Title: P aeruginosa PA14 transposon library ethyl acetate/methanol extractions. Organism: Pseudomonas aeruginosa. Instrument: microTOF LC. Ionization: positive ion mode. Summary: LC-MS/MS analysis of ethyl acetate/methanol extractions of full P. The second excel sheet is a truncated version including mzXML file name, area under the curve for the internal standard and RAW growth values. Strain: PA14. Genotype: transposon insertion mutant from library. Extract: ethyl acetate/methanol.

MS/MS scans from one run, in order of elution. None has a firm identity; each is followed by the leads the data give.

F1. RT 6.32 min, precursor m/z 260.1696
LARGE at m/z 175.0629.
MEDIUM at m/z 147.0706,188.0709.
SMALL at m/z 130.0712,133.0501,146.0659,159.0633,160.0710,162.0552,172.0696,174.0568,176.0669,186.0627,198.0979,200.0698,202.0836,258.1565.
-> Probably not a sample metabolite as such: calcium adduct ion, CaC15H26N+. A better scan would help confirm this.

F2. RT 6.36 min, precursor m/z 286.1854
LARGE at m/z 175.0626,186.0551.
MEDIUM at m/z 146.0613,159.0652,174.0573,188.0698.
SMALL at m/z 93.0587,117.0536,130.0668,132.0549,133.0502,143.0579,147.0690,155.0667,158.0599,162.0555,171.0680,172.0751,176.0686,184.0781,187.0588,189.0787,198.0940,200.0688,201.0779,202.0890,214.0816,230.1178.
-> Probably not a sample metabolite as such: calcium adduct ion, CaC15H29NNa+.

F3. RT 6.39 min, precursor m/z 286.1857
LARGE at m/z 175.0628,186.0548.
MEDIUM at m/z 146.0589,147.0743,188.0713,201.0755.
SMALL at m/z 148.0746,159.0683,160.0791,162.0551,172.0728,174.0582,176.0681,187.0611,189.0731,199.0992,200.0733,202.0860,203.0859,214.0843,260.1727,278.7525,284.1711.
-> Probably not a sample metabolite as such: calcium adduct ion, CaC17H28N+.

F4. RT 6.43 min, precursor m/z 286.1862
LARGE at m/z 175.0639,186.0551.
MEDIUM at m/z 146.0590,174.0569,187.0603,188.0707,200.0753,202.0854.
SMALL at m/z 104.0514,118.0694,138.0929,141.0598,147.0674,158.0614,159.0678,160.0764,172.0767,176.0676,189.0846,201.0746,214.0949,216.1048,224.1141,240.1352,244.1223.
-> Probably not a sample metabolite as such: calcium adduct ion, CaC15H29NNa+.

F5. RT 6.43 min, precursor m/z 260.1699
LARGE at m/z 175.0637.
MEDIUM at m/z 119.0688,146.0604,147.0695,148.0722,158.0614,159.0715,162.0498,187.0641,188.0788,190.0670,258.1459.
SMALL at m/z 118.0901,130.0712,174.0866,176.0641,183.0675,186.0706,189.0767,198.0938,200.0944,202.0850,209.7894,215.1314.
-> Probably not a sample metabolite as such: calcium adduct ion, CaC15H26N+. A better scan would help confirm this.

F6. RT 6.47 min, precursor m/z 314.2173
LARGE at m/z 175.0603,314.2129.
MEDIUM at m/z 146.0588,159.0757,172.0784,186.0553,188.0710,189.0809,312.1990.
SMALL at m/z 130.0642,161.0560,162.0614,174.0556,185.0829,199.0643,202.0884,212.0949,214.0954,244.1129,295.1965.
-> C20H28NO2+; most likely C20H27NO2 as [M+H]+. No structure assigned.

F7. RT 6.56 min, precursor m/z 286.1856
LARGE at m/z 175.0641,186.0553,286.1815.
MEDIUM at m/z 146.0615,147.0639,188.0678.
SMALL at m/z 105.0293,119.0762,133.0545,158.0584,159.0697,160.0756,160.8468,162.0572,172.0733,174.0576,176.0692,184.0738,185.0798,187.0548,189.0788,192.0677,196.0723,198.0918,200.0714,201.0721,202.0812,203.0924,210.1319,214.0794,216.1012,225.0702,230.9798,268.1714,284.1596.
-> Probably not a sample metabolite as such: calcium adduct ion, CaC17H28N+.

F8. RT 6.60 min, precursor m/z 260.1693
LARGE at m/z 175.0626,260.1657 [C16H22NO2+ (precursor)].
MEDIUM at m/z 188.0694 [C11H10NO2+].
SMALL at m/z 120.0478,133.0542,145.0777,146.0612 [C9H8NO+],147.0691,159.0649,160.0795,162.0582,172.0784,174.0573,176.0672,177.0674,186.0515,189.0756,200.0457,258.1473.
-> C16H22NO2+; most likely C16H21NO2 as [M+H]+. No structure assigned.
Possible structures for C16H21NO2 [M+H]+ (probability): 2-heptyl-3-hydroxy-4(1H)-Quinolone, CCCCCCCc1nc2ccccc2c(O)c1O, p=0.25; other, p=0.75

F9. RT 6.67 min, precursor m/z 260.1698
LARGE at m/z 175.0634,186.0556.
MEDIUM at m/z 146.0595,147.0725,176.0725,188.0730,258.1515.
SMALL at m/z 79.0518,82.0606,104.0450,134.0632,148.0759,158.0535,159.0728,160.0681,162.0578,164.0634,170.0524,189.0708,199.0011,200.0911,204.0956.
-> Probably not a sample metabolite as such: calcium adduct ion, CaC15H26N+.

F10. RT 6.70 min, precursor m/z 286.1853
LARGE at m/z 175.0636,186.0560 [C11H8NO2+].
MEDIUM at m/z 147.0696,176.0695,188.0676,200.0719 [C12H10NO2+],202.0866 [C12H12NO2+].
SMALL at m/z 95.0491,118.0696,121.0454,129.0702,146.0591 [C9H8NO+],159.0607,160.0714,161.0486,162.0451,168.0719,174.0928,183.0938,184.0783,187.0617,189.0725,190.0849,192.0585,193.1288,198.0910 [C13H12NO+],199.1452,201.0789,203.0890,212.1041,214.0860 [C13H12NO2+],228.1016 [C14H14NO2+],230.1857,240.1455,240.2344,280.1702.
-> C18H24NO2+; most likely C18H23NO2 as [M+H]+. No structure assigned.
Possible structures for C18H23NO2 [M+H]+ (probability): 1-hydroxy-2-(non-1-en-1-yl)quinolin-4-one, CCCCCCCC=Cc1cc(=O)c2ccccc2n1O, p=0.18; other, p=0.82

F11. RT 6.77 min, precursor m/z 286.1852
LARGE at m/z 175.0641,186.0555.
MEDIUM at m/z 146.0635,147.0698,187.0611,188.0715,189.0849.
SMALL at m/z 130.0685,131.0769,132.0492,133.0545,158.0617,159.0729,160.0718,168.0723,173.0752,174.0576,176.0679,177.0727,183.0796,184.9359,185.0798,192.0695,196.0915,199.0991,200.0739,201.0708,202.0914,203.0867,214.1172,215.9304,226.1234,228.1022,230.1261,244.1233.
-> Probably not a sample metabolite as such: calcium adduct ion, CaC17H28N+.

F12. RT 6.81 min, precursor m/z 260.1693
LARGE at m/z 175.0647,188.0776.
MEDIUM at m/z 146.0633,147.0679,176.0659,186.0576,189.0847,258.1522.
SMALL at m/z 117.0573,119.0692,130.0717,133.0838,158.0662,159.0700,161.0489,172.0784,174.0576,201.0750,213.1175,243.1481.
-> Probably not a sample metabolite as such: calcium adduct ion, CaC15H26N+. A better scan would help confirm this.

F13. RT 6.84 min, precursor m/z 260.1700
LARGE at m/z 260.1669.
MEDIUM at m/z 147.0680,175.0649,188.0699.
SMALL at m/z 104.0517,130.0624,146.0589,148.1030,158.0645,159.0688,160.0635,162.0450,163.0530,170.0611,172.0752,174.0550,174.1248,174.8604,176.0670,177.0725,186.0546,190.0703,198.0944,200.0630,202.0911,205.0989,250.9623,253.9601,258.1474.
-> Probably not a sample metabolite as such: calcium adduct ion, CaC15H26N+. A better scan would help confirm this.

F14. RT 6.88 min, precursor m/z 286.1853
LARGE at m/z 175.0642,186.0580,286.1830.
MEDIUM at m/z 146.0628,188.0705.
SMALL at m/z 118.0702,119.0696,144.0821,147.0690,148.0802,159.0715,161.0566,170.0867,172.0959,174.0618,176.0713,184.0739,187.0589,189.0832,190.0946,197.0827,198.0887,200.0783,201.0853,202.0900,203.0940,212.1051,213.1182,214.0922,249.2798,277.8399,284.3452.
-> Probably not a sample metabolite as such: calcium adduct ion, CaC17H28N+.

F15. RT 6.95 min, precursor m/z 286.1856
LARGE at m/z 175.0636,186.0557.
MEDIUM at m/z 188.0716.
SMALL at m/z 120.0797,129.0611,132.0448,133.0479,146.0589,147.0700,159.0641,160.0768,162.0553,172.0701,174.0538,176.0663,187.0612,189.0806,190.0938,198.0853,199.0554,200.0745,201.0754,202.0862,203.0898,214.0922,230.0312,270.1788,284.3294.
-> Probably not a sample metabolite as such: calcium adduct ion, CaC15H29NNa+.

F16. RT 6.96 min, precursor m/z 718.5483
LARGE at m/z 577.5159 [C37H69O4+].
MEDIUM at m/z 239.2368 [C16H31O+],265.2493,313.2721 [C19H37O3+],575.4986,578.5208.
SMALL at m/z 67.0611,85.1022,95.0864 [C7H11+],97.1045,109.1047,111.1178 [C8H15+],121.1016 [C9H13+],123.1159 [C9H15+],137.1362,163.1505,177.1607,181.1584 [C12H21O+],198.0494,208.1682 [C13H22NO+],238.2332,240.2345 [C15H30NO+],247.2382,259.1257,260.1734,280.2522,282.2693,308.2977 [C20H38NO+],312.3139,314.2715 [C18H36NO3+],339.2875 [C21H39O3+],364.9146,426.3450,436.1799,576.5167,579.5393 [C37H71O4+].
-> Ion formula probably C39H77NO8P+. A better scan would help confirm this.
